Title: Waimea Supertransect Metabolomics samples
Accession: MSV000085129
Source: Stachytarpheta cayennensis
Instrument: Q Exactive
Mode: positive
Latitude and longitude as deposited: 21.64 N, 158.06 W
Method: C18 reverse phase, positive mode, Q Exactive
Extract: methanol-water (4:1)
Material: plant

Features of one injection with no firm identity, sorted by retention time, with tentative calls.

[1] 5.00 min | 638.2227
159.0443=184 <C10H7O2+>;
175.0389=104 <C10H7O3+>;
177.0547=139 <C10H9O3+>;
191.0702=999 <C11H11O3+>;
193.0498=123 <C10H9O4+>;
207.0652=303 <C11H11O4+>;
305.0803=148;
333.0749=185;
337.1071=106 <C20H17O5+>;
365.1019=665 <C21H17O6+>
Interpretation: Ion C33H36NO12+, likely [M+NH4]+ of C33H32O12; structure open.

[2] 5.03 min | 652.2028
175.0388=166 <C10H7O3+>;
191.0350=96 <C10H7O4+>;
193.0490=213 <C10H9O4+>;
205.0494=999 <C11H9O4+>;
206.0572=259 <C11H10O4+•>;
207.0650=620 <C11H11O4+>;
208.0699=98;
335.0922=99 <C20H15O5+>;
379.0824=130 <C21H15O7+>;
411.1082=131 <C22H19O8+>
Interpretation: Ion C33H34NO13+, likely [M+NH4]+ of C33H30O13; structure open.

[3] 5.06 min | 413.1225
119.0493=15;
129.0336=25;
147.0440=111 <C9H7O2+>;
165.0545=19;
175.0389=257 <C10H7O3+>;
191.0703=13;
193.0495=66 <C10H9O4+>;
207.0651=999 <C11H11O4+>;
303.0651=27;
363.0862=30
Interpretation: Tentative composition C22H21O8+.

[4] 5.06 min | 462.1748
147.0439=65 <C9H7O2+>;
165.0545=18;
175.0389=185 <C10H7O3+>;
179.0702=14;
193.0495=117 <C10H9O4+>;
193.0855=17;
207.0651=999 <C11H11O4+>;
221.0806=51 <C12H13O4+>
Interpretation: Ion C23H28NO9+, likely [M+NH4]+ of C23H24O9; structure open.

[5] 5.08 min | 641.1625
199.0366=999 <C10H8NaO3+>;
227.0314=243 <C11H8NaO4+>;
228.0392=313 <C11H9NaO4+•>;
229.0472=451 <C11H10NaO4+>;
231.0627=768 <C11H12NaO4+>;
404.0867=169 <C21H17NaO7+•>;
433.0890=102 <C22H18NaO8+>;
435.1047=141 <C22H20NaO8+>;
436.1124=167 <C22H21NaO8+•>;
609.1370=83 <C32H26NaO11+ (CH4O lost)>
Interpretation: Tentative composition C33H30NaO12+. This ion alone may not settle the call.

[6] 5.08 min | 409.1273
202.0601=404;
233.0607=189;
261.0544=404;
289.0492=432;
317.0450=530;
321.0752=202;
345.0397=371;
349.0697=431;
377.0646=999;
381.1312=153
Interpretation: Tentative composition C21H22NaO7+. A better scan would help confirm this.

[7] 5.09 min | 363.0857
191.0854=37;
219.0803=52 <C16H11O+>;
247.0752=153 <C17H11O2+>;
275.0700=329 <C18H11O3+ (C3H4O3 lost)>;
287.0697=21;
303.0649=999 <C19H11O4+ (C2H4O2 lost)>;
307.0959=25;
331.0598=205 <C20H11O5+ (CH4O lost)>;
335.0915=40;
363.0861=503 <C21H15O6+ (precursor)>
Interpretation: Tentative composition C21H15O6+.

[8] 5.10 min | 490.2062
147.0439=97 <C9H7O2+>;
165.0545=17;
175.0389=293 <C10H7O3+>;
179.0701=17;
193.0495=235 <C10H9O4+>;
207.0651=999 <C11H11O4+>;
363.0862=27
Interpretation: Tentative composition C25H32NO9+.
